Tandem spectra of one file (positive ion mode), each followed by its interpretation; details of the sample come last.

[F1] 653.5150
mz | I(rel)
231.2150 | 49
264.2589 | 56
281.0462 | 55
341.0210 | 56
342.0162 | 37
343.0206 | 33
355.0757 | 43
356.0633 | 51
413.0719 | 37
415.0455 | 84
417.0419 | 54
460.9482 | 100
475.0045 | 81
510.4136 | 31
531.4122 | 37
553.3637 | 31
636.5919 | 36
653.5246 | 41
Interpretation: Ion formula probably C40H70NaO5+. This ion alone may not settle the call. Much of the strong signal is not assigned to this ion. Retention 7.4 min.

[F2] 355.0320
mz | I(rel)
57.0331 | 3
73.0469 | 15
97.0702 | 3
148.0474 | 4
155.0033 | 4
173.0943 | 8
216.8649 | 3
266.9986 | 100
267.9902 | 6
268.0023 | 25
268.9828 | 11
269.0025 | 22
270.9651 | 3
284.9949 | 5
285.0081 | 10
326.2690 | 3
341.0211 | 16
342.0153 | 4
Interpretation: Likely siloxane background ion. (p = 0.95). Retention 7.4 min.

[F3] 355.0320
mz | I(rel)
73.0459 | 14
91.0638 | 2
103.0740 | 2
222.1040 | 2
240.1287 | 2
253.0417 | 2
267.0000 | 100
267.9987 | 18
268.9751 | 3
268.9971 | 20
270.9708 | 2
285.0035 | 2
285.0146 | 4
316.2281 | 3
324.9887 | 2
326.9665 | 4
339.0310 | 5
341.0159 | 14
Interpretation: Likely siloxane background ion. (p = 0.95). Retention 7.4 min.

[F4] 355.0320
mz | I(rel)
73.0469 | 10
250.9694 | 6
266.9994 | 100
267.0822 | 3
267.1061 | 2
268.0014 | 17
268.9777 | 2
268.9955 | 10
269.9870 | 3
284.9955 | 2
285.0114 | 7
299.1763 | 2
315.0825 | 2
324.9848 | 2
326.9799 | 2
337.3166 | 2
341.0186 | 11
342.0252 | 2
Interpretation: Likely siloxane background ion. (p = 0.95). Retention 7.4 min.

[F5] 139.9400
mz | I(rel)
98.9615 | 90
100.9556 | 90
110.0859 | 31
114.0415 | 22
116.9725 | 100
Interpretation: Likely inorganic or metal-containing ion. (p = 0.65). Retention 7.4 min.

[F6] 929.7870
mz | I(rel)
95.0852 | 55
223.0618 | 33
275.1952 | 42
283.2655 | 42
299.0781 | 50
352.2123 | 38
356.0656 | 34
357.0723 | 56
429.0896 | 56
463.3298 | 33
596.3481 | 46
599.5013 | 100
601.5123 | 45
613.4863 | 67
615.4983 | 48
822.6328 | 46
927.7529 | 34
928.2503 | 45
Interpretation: No annotation. Retention 7.4 min.

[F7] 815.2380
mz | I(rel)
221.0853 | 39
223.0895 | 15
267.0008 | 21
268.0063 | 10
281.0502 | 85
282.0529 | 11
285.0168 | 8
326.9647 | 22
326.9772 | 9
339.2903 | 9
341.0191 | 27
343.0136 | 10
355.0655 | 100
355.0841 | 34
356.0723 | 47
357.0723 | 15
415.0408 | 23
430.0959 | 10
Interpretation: Likely siloxane background ion. (p = 0.95). Retention 7.5 min.

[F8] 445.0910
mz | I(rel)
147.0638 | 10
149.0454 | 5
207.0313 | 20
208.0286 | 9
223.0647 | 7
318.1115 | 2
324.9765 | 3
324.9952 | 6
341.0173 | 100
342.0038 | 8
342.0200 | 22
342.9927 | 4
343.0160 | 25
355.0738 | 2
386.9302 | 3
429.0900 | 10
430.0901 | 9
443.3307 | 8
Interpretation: Likely siloxane background ion. (p = 0.95). Retention 7.5 min.

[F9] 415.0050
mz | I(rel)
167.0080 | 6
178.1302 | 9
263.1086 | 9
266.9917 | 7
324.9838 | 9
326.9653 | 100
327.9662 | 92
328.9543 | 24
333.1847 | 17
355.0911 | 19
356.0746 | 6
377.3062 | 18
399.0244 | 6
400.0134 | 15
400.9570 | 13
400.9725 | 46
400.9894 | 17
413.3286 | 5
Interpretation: Likely inorganic or metal-containing ion. This scan alone may not settle the call. (p = 0.78). Retention 7.5 min.

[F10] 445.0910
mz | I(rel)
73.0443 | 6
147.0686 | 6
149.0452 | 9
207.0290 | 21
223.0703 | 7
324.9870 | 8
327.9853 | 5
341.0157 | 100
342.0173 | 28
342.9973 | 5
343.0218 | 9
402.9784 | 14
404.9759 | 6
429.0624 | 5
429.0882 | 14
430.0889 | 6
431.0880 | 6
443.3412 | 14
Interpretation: Likely siloxane background ion. (p = 0.95). Retention 7.5 min.

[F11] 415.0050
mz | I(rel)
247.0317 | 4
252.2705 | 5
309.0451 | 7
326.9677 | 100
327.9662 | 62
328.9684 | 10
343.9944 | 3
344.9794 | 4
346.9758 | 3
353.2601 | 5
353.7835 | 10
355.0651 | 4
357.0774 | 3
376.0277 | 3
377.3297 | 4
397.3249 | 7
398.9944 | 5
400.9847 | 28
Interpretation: Likely inorganic or metal-containing ion. (p = 0.80). Retention 7.5 min.

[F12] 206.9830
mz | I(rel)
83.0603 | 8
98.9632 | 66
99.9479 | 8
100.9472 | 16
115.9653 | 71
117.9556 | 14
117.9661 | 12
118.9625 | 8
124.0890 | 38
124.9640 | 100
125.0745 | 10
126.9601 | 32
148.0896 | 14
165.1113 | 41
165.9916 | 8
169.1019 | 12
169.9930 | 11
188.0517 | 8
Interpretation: Unassigned. Retention 7.5 min.

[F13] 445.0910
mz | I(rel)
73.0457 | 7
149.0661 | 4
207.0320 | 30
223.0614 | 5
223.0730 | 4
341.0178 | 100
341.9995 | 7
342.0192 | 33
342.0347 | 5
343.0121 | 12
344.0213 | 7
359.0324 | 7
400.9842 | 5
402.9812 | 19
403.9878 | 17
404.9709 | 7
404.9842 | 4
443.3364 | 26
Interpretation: Likely siloxane background ion. (p = 0.95). Retention 7.5 min.

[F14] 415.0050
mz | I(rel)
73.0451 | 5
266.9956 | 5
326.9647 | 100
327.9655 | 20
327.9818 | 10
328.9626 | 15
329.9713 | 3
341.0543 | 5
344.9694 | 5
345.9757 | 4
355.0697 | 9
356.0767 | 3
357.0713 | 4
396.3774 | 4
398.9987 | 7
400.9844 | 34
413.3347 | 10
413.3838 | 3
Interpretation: Likely inorganic or metal-containing ion. (p = 0.80). Retention 7.5 min.

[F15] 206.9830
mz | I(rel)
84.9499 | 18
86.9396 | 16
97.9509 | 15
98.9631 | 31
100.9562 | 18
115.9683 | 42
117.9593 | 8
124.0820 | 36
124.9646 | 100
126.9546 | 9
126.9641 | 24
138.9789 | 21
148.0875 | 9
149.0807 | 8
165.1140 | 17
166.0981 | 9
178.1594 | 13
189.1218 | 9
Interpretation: Unknown. Retention 7.5 min.

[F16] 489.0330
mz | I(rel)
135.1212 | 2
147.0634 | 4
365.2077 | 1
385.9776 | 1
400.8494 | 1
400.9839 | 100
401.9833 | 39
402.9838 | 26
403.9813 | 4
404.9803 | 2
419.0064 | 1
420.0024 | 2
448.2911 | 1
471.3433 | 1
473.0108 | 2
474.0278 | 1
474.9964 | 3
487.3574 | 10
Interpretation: Likely inorganic or metal-containing ion. (p = 0.80). Retention 7.5 min.

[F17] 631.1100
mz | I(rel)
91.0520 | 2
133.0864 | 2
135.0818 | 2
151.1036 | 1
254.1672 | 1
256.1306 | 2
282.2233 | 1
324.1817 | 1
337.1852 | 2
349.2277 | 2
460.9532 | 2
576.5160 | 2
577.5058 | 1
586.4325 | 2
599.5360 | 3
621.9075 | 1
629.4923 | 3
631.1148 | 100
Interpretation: No confident match or formula. Retention 7.5 min.

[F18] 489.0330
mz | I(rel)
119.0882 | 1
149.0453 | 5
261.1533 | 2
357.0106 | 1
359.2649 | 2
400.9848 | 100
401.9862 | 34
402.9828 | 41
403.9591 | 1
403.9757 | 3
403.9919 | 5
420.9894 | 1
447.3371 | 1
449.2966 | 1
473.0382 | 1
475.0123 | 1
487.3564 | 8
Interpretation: Likely inorganic or metal-containing ion. (p = 0.80). Retention 7.6 min.

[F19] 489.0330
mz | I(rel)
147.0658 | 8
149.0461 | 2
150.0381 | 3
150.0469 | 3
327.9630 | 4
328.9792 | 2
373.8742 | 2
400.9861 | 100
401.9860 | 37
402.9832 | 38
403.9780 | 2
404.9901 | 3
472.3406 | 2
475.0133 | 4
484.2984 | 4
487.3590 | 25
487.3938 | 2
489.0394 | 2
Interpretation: Likely inorganic or metal-containing ion. (p = 0.80). Retention 7.6 min.

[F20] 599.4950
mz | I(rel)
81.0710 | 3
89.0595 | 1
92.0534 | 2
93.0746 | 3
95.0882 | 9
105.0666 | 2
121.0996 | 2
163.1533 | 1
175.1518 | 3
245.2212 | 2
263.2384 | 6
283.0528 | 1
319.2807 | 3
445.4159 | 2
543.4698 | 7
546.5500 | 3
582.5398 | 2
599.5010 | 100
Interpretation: No confident match or formula. Retention 7.6 min.

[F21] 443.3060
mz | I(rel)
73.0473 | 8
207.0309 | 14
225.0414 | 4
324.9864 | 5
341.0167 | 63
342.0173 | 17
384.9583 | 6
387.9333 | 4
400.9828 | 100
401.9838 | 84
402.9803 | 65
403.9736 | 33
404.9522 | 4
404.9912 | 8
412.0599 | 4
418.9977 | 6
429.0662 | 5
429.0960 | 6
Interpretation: Likely siloxane background ion. This scan alone may not settle the call. (p = 0.93). Retention 7.6 min.

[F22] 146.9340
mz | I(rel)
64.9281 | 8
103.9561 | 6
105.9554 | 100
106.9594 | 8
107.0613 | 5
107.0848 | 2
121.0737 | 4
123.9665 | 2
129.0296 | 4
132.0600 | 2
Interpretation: Likely inorganic or metal-containing ion. (p = 0.80). Retention 7.6 min.

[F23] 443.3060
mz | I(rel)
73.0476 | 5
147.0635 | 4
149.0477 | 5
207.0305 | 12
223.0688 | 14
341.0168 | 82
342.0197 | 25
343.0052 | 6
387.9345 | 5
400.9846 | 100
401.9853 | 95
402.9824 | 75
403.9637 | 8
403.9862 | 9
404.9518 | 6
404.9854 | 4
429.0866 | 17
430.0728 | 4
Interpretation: Likely siloxane background ion. This scan alone may not settle the call. (p = 0.93). Retention 7.6 min.

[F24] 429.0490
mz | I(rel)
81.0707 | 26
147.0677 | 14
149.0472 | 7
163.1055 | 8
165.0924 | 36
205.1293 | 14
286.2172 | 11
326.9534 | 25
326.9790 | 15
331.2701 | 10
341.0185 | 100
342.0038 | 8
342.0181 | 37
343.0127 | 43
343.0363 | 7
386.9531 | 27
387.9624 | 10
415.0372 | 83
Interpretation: No annotation. Retention 7.6 min.

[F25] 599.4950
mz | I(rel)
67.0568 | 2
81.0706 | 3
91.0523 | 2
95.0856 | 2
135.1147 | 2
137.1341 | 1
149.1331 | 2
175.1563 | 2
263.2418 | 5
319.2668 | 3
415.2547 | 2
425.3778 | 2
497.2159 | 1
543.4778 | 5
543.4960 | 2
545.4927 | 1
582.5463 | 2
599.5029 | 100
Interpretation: Not annotated. Retention 7.6 min.

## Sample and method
Instrument: Xevo TQ MS
Run type: blank
Dataset: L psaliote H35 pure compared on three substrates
